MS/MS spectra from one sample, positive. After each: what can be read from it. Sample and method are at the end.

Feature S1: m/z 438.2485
1) 57.0706 101 = C4H9+
2) 74.0970 999 = C4H12N+
3) 75.1004 40
4) 81.0704 59 = C6H9+
5) 95.0860 72 = C7H11+
6) 107.0858 57 = C8H11+
7) 109.1015 49 = C8H13+
8) 119.0857 40 = C9H11+
9) 121.1014 45
10) 133.1012 42
11) 147.0804 82
12) 189.0910 131 = C12H13O2+
13) 243.1739 43 = C17H23O+
14) 285.1846 44 = C19H25O2+
Call: Tentative composition C23H36NO7+. This ion alone may not settle the call. Eluted at 6.7 min.

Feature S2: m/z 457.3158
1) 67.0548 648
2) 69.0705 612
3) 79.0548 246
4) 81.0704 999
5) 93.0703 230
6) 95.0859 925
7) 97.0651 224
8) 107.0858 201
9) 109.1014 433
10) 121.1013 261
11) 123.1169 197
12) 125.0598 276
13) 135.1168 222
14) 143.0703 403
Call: Small ions: 143.0703 C7H11O3+, 125.0598 C7H9O2+, 123.1169 C9H15+, 109.1014 C8H13+, 107.0858 C8H11+, 97.0651 C6H9O+, 95.0859 C7H11+, 93.0703 C7H9+, 81.0704 C6H9+, 79.0548 C6H7+. Eluted at 6.7 min.

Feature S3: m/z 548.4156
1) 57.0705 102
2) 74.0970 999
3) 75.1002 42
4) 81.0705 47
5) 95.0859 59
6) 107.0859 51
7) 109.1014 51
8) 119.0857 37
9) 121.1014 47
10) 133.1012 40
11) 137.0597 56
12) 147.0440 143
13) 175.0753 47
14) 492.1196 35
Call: Small ions: 109.1014 C8H13+, 107.0859 C8H11+, 95.0859 C7H11+. Eluted at 6.7 min.

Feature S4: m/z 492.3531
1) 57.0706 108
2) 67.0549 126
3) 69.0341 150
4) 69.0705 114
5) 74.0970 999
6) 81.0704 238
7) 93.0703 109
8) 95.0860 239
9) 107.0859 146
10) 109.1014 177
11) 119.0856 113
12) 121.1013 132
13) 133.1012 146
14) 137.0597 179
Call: Small ions: 119.0856 C9H11+, 109.1014 C8H13+, 107.0859 C8H11+, 95.0860 C7H11+, 93.0703 C7H9+, 81.0704 C6H9+. Eluted at 6.7 min.

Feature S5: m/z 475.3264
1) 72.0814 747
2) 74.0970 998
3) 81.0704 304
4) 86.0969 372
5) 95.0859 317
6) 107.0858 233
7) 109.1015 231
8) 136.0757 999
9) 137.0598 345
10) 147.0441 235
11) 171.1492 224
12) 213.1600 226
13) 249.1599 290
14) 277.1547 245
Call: Small ions: 171.1492 C9H19N2O+, 137.0598 C8H9O2+, 136.0757 C8H10NO+, 109.1015 C8H13+, 107.0858 C8H11+, 95.0859 C7H11+, 86.0969 C5H12N+. Eluted at 6.7 min.

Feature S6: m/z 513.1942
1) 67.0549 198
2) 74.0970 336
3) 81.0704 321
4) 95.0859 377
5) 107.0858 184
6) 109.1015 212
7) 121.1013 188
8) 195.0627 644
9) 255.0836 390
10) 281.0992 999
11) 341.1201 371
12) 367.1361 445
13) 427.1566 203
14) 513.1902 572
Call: Losses from the precursor: C6H10O4 to 367.1361. Small ions: 109.1015 C8H13+, 107.0858 C8H11+, 95.0859 C7H11+, 81.0704 C6H9+. Eluted at 6.8 min.

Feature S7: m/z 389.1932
1) 57.0705 35 = C4H9+
2) 74.0970 314
3) 81.0704 41 = C6H9+
4) 93.0703 29 = C7H9+
5) 95.0859 48 = C7H11+
6) 107.0858 42 = C8H11+
7) 109.1014 41 = C8H13+
8) 119.0857 30 = C9H11+
9) 121.1012 35
10) 133.1012 35
11) 235.0938 115 = C11H16NaO4+
12) 361.1979 30 = C19H30NaO5+ (CO lost)
13) 371.1778 26
14) 389.1920 999 = C20H30NaO6+ precursor
Call: Ion C20H30NaO6+, likely [M+Na]+ of C20H30O6; structure open. Eluted at 6.8 min.

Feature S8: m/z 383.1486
1) 74.0970 525
2) 81.0704 164 = C6H9+
3) 95.0859 285 = C7H11+
4) 107.0857 257 = C8H11+
5) 109.1013 161 = C8H13+
6) 159.0801 223 = C11H11O+
7) 167.1064 341 = C10H15O2+
8) 173.0961 205 = C12H13O+
9) 189.0909 457 = C12H13O2+
10) 195.1168 304 = C15H15+
11) 197.0960 231 = C14H13O+
12) 201.0909 198 = C13H13O2+
13) 219.1013 999 = C13H15O3+
14) 220.1047 157
Call: Tentative composition C22H23O6+. This ion alone may not settle the call. Eluted at 6.8 min.

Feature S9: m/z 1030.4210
1) 91.0547 32
2) 119.0493 82 = C8H7O+
3) 137.0597 152 = C8H9O2+
4) 147.0440 999 = C9H7O2+
5) 148.0473 95
6) 151.0753 38
7) 163.0755 38
8) 175.0753 35
9) 189.0909 126 = C12H13O2+
10) 201.0909 66 = C13H13O2+
11) 219.1014 818 = C13H15O3+
12) 220.1048 119
13) 325.1432 33
Call: Likely Lariciresinol p-coumarate, COc1cc(CC2COC(c3ccc(O)c(OC)c3)C2COC(=O)C=Cc2ccc(O)cc2)ccc1O or a close isomer (C29H30O8, [2M+NH4]+). This ion alone may not settle the call. Eluted at 6.8 min.

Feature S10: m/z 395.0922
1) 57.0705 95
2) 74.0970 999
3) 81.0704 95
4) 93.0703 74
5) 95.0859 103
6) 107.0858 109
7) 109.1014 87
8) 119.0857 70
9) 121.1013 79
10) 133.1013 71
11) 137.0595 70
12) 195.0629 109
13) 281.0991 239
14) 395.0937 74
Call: Small ions: 119.0857 C9H11+, 109.1014 C8H13+, 107.0858 C8H11+, 95.0859 C7H11+, 93.0703 C7H9+, 81.0704 C6H9+. Eluted at 6.8 min.

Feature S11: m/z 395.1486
1) 57.0705 36
2) 74.0970 319
3) 81.0703 31
4) 95.0858 36
5) 107.0858 41 = C8H11+
6) 117.0337 70 = C8H5O+
7) 121.1012 30
8) 137.0597 41 = C8H9O2+
9) 145.0283 549 = C9H5O2+
10) 146.0316 53
11) 149.0596 45 = C9H9O2+
12) 177.0544 999 = C10H9O3+
13) 178.0578 122
14) 201.0909 75 = C13H13O2+
Call: Ion C23H23O6+, likely [M+H]+ of C23H22O6; structure open. Likely class: Cinnamic acids and derivatives. Eluted at 6.9 min.

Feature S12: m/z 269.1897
1) 81.0704 315 = C6H9+
2) 95.0859 386 = C7H11+
3) 109.1014 494 = C8H13+
4) 131.0855 265
5) 133.1012 248
6) 145.1011 364
7) 149.0596 461
8) 159.1167 256
9) 171.1168 263
10) 185.1325 273 = C14H17+ (C5H8O lost)
11) 197.1324 299 = C15H17+ (C4H8O lost)
12) 201.1273 245 = C14H17O+ (C5H8 lost)
13) 211.1478 253 = C16H19+ (C3H6O lost)
14) 269.1888 999 = C19H25O+ precursor
Call: Tentative composition C19H25O+. Eluted at 6.9 min.

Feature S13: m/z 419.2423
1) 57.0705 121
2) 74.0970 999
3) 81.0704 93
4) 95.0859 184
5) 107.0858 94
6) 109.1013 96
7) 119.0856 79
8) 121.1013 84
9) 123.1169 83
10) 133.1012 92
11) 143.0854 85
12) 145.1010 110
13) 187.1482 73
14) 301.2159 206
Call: Tentative composition C24H35O6+. This ion alone may not settle the call. Much of the strong signal is not assigned to this ion. Eluted at 6.9 min.

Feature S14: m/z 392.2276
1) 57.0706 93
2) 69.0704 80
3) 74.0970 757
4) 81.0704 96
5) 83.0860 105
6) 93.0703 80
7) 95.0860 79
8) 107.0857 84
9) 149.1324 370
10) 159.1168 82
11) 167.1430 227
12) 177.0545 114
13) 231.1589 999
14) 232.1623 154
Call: Small ions: 167.1430 C11H19O+, 149.1324 C11H17+, 107.0857 C8H11+, 95.0860 C7H11+, 93.0703 C7H9+, 83.0860 C6H11+, 81.0704 C6H9+. Eluted at 6.9 min.

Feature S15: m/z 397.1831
1) 69.0704 53 = C5H9+
2) 74.0969 352
3) 81.0703 74 = C6H9+
4) 93.0704 56 = C7H9+
5) 95.0859 79 = C7H11+
6) 107.0858 94 = C8H11+
7) 109.1013 68 = C8H13+
8) 119.0856 63 = C9H11+
9) 121.1013 78
10) 133.1011 59
11) 137.0597 68 = C8H9O2+
12) 145.1010 57
13) 325.1616 231 = C15H26NaO6+ (C3H4O2 lost)
14) 397.1831 999 = C18H30NaO8+ precursor
Call: Tentative composition C18H30NaO8+. The call may need more than this one scan. Eluted at 6.9 min.

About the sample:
Source given for the study: environmental samples
Instrument: Q Exactive HF
Preparation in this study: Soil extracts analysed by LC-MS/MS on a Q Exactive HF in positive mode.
Material: forest soil
Method: positive mode LC-MS/MS, Q Exactive HF
Setting: forest
Project: Tuebingen Forest Soil Meta-Metabolome
Tags: Soil, Meta-Metabolome
